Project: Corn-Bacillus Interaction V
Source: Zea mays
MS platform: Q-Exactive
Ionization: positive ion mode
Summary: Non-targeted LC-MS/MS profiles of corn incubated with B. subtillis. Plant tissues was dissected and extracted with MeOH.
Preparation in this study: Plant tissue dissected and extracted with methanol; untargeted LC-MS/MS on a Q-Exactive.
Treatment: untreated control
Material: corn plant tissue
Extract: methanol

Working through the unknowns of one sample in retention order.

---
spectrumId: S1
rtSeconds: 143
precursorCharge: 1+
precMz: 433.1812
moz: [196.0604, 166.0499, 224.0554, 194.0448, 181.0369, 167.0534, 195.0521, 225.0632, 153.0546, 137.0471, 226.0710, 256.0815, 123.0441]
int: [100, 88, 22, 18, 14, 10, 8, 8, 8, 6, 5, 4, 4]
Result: C18H29N2O10+; most likely C18H25NO10 as [M+NH4]+. No structure assigned. (p = 0.81)

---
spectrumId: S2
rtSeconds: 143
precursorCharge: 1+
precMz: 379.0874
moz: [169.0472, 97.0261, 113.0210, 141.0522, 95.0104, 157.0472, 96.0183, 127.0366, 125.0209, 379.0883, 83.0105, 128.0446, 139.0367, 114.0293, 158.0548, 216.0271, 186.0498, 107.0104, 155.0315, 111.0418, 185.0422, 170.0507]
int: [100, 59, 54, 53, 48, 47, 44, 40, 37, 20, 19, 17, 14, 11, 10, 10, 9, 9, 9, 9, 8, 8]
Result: Small ions: 96.0183 C3H2N3O+.

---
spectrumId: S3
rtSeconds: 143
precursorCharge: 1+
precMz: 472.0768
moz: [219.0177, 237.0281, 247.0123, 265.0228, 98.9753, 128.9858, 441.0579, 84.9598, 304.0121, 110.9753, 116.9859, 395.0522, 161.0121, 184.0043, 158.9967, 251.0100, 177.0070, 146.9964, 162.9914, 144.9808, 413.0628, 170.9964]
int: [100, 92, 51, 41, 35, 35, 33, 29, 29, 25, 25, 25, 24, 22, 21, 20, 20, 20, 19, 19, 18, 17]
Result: Reads as metal adduct ion. (p = 0.78)

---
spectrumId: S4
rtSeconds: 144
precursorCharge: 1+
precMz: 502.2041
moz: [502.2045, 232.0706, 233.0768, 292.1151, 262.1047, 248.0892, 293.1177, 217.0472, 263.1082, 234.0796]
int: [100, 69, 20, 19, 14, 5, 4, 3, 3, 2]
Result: C24H33NNaO9+; most likely C24H33NO9 as [M+Na]+. No structure assigned. (p = 0.78).
Chance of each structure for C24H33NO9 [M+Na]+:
- COc1cc(C(NCCO)C(CO)Oc2c(OC)cc(C=CCO)cc2OC)cc(OC)c1O (in silico) (0.20)
- none of these (0.80)

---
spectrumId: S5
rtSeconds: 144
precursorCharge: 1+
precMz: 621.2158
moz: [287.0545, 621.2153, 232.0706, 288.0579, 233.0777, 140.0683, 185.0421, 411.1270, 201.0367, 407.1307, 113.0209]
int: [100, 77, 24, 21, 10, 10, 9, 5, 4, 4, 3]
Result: C28H38NaO14+; most likely C28H38O14 as [M+Na]+. No structure assigned. (p = 1.00).
Chance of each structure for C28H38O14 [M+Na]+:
- COc1cc(C(O)C(COC2OC(CO)C(O)C(O)C2O)Oc2c(OC)cc(CC=CO)cc2OC)cc(OC)c1O (0.10)
- COc1cc(C(OC2OC(CO)C(O)C(O)C2O)C(CO)Oc2c(OC)cc(C=CCO)cc2OC)cc(OC)c1O (0.09)
- COc1cc(C=CCO)cc(OC)c1OC(CO)C(O)c1cc(OC)c(OC2OC(CO)C(O)C(O)C2O)c(OC)c1 (0.04)
- none of these (0.77)

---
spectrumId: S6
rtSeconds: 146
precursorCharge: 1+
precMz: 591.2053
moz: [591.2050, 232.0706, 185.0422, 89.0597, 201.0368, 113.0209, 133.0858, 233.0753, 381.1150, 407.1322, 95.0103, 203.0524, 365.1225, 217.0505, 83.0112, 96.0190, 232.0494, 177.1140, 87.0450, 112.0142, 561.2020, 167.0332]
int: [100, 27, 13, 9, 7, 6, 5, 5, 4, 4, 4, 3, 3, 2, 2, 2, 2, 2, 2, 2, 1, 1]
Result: C27H36NaO13+; most likely C27H36O13 as [M+Na]+. No structure assigned. (p = 0.99).
Chance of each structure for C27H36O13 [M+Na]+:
- Citrusin B, COc1cc(C(O)C(CO)Oc2c(OC)cc(C=CCO)cc2OC)ccc1OC1OC(CO)C(O)C(O)C1O (0.06)
- COc1cc(C(O)C(COC2OC(CO)C(O)C(O)C2O)Oc2c(OC)cc(C=CCO)cc2OC)ccc1O (0.05)
- Guaiacylglycerol beta-sinapyl ether 7-O-glucoside, COc1cc(C(OC2OC(CO)C(O)C(O)C2O)C(CO)Oc2c(OC)cc(C=CCO)cc2OC)ccc1O (0.05)
- none of these (0.84)

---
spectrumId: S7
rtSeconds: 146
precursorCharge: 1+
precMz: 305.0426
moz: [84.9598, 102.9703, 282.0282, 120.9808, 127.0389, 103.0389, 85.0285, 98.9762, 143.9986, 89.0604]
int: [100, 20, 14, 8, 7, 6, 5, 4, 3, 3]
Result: Reads as inorganic or metal-containing ion. (p = 0.80)

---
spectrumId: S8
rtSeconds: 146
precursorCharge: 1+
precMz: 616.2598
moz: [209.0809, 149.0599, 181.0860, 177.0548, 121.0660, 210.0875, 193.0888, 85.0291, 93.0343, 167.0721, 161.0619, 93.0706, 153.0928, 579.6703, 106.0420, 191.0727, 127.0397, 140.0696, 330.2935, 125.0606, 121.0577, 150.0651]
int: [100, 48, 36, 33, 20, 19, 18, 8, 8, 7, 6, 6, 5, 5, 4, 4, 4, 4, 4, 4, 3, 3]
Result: [M+NH4]+ of C28H38O14; a weak lead is COc1cc(C(O)C(COC2OC(CO)C(O)C(O)C2O)Oc2c(OC)cc(C=CCO)cc2OC)cc(OC)c1O or something close to it. (p = 0.52).
Chance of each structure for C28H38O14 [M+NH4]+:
- COc1cc(C(O)C(COC2OC(CO)C(O)C(O)C2O)Oc2c(OC)cc(C=CCO)cc2OC)cc(OC)c1O (0.07)
- COc1cc(C=CCO)cc(OC)c1OC(CO)C(O)c1cc(OC)c(OC2OC(CO)C(O)C(O)C2O)c(OC)c1 (0.04)
- COc1cc(C(O)C(COC2C(O)OC(CO)C(O)C2O)Oc2c(OC)cc(C=CCO)cc2OC)cc(OC)c1O (0.03)
- none of these (0.86)

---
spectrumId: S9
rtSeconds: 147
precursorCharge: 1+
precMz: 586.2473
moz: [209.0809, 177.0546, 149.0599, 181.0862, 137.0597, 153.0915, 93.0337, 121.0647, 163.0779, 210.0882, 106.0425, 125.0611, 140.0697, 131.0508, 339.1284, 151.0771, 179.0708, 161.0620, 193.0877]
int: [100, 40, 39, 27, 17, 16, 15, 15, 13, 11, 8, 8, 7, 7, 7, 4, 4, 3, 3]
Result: [M+NH4]+ of C27H36O13; a weak lead is Citrusin B, COc1cc(C(O)C(CO)Oc2c(OC)cc(C=CCO)cc2OC)ccc1OC1OC(CO)C(O)C(O)C1O or something close to it. (p = 0.52).
Chance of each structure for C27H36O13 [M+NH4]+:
- Citrusin B, COc1cc(C(O)C(CO)Oc2c(OC)cc(C=CCO)cc2OC)ccc1OC1OC(CO)C(O)C(O)C1O (0.29)
- Guaiacylglycerol beta-sinapyl ether 7-O-glucoside, COc1cc(C(OC2OC(CO)C(O)C(O)C2O)C(CO)Oc2c(OC)cc(C=CCO)cc2OC)ccc1O (0.11)
- COc1cc(C(O)C(CO)Oc2c(OC)cc(C=CCOC3OC(CO)C(O)C(O)C3O)cc2OC)ccc1O (0.03)
- none of these (0.57)

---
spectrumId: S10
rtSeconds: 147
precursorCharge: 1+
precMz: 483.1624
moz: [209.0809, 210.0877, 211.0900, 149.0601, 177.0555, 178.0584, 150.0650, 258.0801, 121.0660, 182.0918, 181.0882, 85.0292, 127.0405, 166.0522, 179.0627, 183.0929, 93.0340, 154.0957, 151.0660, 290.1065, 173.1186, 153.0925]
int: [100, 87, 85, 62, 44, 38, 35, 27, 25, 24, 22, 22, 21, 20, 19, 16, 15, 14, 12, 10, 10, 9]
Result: Small ions: 93.0340 C6H5O+, 85.0292 C4H5O2+.

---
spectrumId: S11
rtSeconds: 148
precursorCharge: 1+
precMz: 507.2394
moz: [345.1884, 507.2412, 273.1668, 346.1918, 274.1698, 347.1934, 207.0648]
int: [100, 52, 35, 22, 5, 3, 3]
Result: Losses from the precursor: C6H10O5 to 345.1884. C21H40NaO12+; most likely C21H40O12 as [M+Na]+. No structure assigned. (p = 0.88)

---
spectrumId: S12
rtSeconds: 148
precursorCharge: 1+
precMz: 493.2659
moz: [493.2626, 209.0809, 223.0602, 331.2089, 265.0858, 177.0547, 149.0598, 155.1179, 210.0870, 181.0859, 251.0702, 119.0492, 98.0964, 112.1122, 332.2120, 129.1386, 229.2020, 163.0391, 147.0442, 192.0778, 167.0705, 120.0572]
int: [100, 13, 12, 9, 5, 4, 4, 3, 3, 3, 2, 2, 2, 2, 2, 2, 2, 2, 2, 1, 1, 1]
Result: Tentative composition C21H42NaO11+. A better scan would help confirm this. (p = 0.63)

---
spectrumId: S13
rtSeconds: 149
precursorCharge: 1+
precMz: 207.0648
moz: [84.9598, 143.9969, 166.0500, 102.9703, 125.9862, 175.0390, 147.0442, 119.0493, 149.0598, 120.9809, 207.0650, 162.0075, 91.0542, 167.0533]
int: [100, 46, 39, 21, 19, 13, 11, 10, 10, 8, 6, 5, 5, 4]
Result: Probably not a sample metabolite as such: calcium adduct ion, CaC5H15N2O4+. (p = 0.87)

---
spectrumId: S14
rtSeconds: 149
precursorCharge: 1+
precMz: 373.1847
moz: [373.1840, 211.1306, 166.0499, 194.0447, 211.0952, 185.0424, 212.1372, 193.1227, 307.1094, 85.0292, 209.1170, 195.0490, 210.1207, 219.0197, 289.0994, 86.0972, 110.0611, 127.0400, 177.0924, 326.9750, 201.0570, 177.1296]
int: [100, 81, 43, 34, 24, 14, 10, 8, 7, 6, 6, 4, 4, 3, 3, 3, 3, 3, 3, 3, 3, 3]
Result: Losses from the precursor: C6H10O5 to 211.1306. Tentative composition C16H30NaO8+. (p = 0.76)

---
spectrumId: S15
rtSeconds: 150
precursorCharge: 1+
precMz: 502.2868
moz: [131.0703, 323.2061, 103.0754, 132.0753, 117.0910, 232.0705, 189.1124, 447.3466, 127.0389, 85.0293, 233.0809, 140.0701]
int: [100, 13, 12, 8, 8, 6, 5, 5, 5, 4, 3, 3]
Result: C21H44NO12+; most likely C21H40O12 as [M+NH4]+. No structure assigned. (p = 0.86)
